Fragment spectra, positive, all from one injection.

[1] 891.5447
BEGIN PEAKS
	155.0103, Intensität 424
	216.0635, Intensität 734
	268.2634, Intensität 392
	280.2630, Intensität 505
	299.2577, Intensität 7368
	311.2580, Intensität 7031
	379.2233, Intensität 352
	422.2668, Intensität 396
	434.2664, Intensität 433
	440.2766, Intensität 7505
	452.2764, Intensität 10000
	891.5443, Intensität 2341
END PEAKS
Ion formula probably C41H76N7O14+. The selected precursor is its M+1 isotope peak. Confidence 0.65. It comes off at 720 s.

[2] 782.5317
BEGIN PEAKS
	86.0964, Intensität 288
	184.0737, Intensität 10000 C5H15NO4P+
	220.1701, Intensität 771 C14H22NO+
	339.2896, Intensität 492 C21H39O3+
	346.2735, Intensität 1261 C22H36NO2+
	364.2844, Intensität 627 C22H38NO3+
	782.5311, Intensität 1262 C43H77NO9P+ precursor
END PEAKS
Ion formula probably C43H77NO9P+. It comes off at 1123 s.

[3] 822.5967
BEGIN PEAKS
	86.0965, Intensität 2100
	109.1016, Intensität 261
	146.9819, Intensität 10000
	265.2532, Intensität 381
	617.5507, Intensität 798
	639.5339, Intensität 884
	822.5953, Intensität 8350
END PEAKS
Small ions: 86.0965 C5H12N+. Possible markers: 86.0965 (leucine or isoleucine immonium). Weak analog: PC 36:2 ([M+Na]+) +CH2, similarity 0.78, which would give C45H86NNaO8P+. It comes off at 983 s.

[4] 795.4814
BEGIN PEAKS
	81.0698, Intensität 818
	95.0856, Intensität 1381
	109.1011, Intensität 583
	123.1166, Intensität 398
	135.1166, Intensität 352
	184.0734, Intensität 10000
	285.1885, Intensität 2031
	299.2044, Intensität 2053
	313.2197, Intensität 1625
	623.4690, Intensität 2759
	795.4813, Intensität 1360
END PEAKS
Small ions: 109.1011 C8H13+, 95.0856 C7H11+, 81.0698 C6H9+. It comes off at 960 s.

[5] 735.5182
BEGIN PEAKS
	69.0695, Intensität 382
	83.0852, Intensität 1282 C6H11+
	95.0852, Intensität 2009 C7H11+
	97.1007, Intensität 936 C7H13+
	109.1011, Intensität 1191 C8H13+
	121.1013, Intensität 998 C9H13+
	135.1177, Intensität 1101 C10H15+
	311.2583, Intensität 694 C19H35O3+
	563.5024, Intensität 10000 C36H67O4+ loss of C3H9O6P
END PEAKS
Ion formula probably C39H76O10P+. Confidence 0.69. It comes off at 1218 s.

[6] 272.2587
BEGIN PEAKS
	85.1007, Intensität 243 C6H13+ loss of C10H21NO2
	104.0705, Intensität 1901 C4H10NO2+ loss of C12H24
	272.2583, Intensität 10000 C16H34NO2+ precursor
END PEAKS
[M+H]+ of C16H33NO2; probably 2-(Dodecyldimethylammonio)acetate, CCCCCCCCCCCC[N+](C)(C)CC(=O)[O-] or a near isomer. Class: Carboxylic acids and derivatives. Confidence 0.79. It comes off at 623 s.
Candidates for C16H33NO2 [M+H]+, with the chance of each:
2-(Dodecyldimethylammonio)acetate, CCCCCCCCCCCC[N+](C)(C)CC(=O)[O-] (0.79)
not listed (0.21)

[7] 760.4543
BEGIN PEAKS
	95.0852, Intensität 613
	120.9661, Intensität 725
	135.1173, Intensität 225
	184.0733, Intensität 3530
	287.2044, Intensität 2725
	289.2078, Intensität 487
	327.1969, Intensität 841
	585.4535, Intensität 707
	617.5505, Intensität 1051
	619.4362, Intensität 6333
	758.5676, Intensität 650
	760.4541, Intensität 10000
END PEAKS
Precursor loses C2H8NO4P to 619.4362. Small ions: 95.0852 C7H11+. It comes off at 936 s.

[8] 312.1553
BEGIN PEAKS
	70.0652, Intensität 1769 C4H8N+
	98.0239, Intensität 1505 C4H4NO2+
	116.0704, Intensität 10000 C5H10NO2+ loss of C9H12N2O3
	155.1188, Intensität 267
	169.0970, Intensität 2278 C8H13N2O2+ loss of C6H9NO3
	197.0933, Intensität 598
	201.1233, Intensität 654 C9H17N2O3+ loss of C5H5NO2
END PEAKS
Ion C14H22N3O5+, likely [M+H]+ of C14H21N3O5; structure open. Class: Carboxylic acids and derivatives. Confidence 0.73. It comes off at 301 s.

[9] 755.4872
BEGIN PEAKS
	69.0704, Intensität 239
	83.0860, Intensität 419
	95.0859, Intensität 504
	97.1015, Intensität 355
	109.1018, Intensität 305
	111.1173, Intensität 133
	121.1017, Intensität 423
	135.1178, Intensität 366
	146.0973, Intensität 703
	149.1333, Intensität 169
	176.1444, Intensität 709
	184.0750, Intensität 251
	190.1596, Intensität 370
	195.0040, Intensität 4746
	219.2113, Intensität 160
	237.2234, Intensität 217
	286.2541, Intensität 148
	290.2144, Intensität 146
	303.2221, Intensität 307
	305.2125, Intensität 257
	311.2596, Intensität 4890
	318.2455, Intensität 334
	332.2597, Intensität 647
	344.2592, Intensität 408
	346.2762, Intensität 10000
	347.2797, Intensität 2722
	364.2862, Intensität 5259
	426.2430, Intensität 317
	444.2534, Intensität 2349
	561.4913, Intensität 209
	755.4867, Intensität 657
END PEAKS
Ion formula probably C41H72O10P+. A better scan would help confirm this. It comes off at 1109 s.

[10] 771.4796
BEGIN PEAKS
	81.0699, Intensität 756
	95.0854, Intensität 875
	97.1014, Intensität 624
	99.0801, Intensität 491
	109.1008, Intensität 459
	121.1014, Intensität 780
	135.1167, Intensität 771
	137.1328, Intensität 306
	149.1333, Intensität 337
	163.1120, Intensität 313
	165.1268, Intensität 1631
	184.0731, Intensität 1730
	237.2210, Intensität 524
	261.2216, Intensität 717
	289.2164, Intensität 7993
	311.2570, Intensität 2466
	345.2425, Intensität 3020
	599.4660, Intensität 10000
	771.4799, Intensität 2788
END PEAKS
Small ions: 135.1167 C10H15+, 121.1014 C9H13+, 97.1014 C7H13+, 95.0854 C7H11+, 81.0699 C6H9+. It comes off at 999 s.

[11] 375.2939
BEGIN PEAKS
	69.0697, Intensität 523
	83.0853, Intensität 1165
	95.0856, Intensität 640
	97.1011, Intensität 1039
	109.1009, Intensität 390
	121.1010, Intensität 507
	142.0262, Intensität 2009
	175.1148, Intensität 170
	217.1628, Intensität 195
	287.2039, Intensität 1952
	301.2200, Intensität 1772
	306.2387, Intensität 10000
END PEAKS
Small ions: 121.1010 C9H13+, 97.1011 C7H13+, 95.0856 C7H11+, 83.0853 C6H11+, 69.0697 C5H9+. Ranked ion formulas (unconfirmed): C21H43O3S+ (score 0.33, explains 89%). It comes off at 970 s.

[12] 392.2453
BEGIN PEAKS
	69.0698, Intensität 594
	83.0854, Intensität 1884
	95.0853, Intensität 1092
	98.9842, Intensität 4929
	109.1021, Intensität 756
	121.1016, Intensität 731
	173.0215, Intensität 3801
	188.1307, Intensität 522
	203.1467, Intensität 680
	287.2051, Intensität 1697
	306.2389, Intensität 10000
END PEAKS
Small ions: 121.1016 C9H13+, 95.0853 C7H11+, 83.0854 C6H11+, 69.0698 C5H9+. It comes off at 956 s.

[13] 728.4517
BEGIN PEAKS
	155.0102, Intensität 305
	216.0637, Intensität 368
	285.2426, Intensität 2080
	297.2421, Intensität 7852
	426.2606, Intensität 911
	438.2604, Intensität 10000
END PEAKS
Ranked ion formulas (unconfirmed): C45H62NO7+ (score 0.27, explains 94%); C38H67NO10P+ (score 0.16, explains 100%). It comes off at 674 s.

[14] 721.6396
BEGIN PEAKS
	70.0646, Intensität 2031 C4H8N+
	95.0846, Intensität 497 C7H11+
	115.0863, Intensität 10000 C5H11N2O+
	133.0970, Intensität 828 C5H13N2O2+
	406.3354, Intensität 466
	549.4873, Intensität 748 C35H65O4+ loss of C9H20N2O
	719.6270, Intensität 3760
	721.6409, Intensität 3081 C44H85N2O5+ precursor
END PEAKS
Ion C44H85N2O5+, likely [M+H]+ of C44H84N2O5; structure open. Class: Carboxylic acids and derivatives. Confidence 0.95. It comes off at 1285 s.
Candidates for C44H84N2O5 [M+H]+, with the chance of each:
CCCCCCCCCC=CCCCCCCCC(=O)OC(CCCCCCCCCCC)CCCCCCCC(=O)NC(CCCN)C(=O)O (0.24)
CCCCCCCCCCC=CCCCC(CCCCCCCC(=O)NC(CCCN)C(=O)O)OC(=O)CCCCCCCCCCCCCC (0.10)
CCCCCCCCC=CCCCC(CCCCCCCC(=O)NC(CCCN)C(=O)O)OC(=O)CCCCCCCCCCCCCCCC (0.09)
CCCCCCCCCCC=CCCCCCC(CCCCCCCC(=O)NC(CCCN)C(=O)O)OC(=O)CCCCCCCCCCCC (0.07)
CCCCCCCCCC=CCCCCCCCCCC(=O)OC(CCCCCCCCC)CCCCCCCC(=O)NC(CCCN)C(=O)O (0.07)
not listed (0.43)

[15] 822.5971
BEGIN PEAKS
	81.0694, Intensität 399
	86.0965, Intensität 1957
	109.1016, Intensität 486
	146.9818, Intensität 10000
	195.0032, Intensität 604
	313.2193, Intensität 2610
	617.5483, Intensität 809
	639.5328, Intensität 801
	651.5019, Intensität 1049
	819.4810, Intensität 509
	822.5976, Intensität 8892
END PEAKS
Small ions: 86.0965 C5H12N+. Possible markers: 86.0965 (leucine or isoleucine immonium). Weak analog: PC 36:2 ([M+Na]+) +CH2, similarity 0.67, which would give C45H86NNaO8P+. It comes off at 1029 s.

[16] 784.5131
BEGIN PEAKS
	184.0730, Intensität 1283 C5H15NO4P+
	282.2783, Intensität 540 C18H36NO+
	313.2734, Intensität 7856 C19H37O3+
	454.2917, Intensität 10000 C21H45NO7P+
END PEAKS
Ion formula probably C42H75NO10P+. Class: Glycerophospholipids. Confidence 0.68. It comes off at 758 s.

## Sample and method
Organism or sample type: Vibrio
Mass spectrometer: impact II
This injection: strain: Ps1-H3; medium: agar; extract: Lyophilized
Study: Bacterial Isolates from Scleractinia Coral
